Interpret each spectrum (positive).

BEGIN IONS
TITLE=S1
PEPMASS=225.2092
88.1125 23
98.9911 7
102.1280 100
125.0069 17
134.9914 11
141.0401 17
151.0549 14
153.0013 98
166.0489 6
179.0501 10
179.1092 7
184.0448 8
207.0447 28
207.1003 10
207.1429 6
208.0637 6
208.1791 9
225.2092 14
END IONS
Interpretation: Low-mass fragments fit 102.1280 C6H16N+, 88.1125 C5H14N+. tR 0.3 min.

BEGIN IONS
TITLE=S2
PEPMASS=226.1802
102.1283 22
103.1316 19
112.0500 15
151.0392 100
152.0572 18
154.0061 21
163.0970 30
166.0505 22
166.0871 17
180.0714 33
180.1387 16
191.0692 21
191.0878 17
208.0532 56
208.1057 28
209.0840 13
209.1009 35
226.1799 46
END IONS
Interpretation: Best ion formula, uncertain: C13H24NO2+. This scan alone may not settle the call. Some main peaks are unassigned, so the spectrum may be mixed. tR 0.4 min.

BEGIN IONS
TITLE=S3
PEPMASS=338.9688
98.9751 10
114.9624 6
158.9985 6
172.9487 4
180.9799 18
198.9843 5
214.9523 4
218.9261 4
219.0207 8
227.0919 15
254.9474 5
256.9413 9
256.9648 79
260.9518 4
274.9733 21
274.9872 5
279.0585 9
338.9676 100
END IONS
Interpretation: Reads as inorganic or metal-containing ion. (p = 0.80). tR 0.2 min.

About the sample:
Run details: run type: pooled QC
Title: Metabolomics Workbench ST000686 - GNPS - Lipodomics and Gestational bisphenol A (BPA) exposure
Tags: Metabolomics Workbench, ST000686, MS analysis
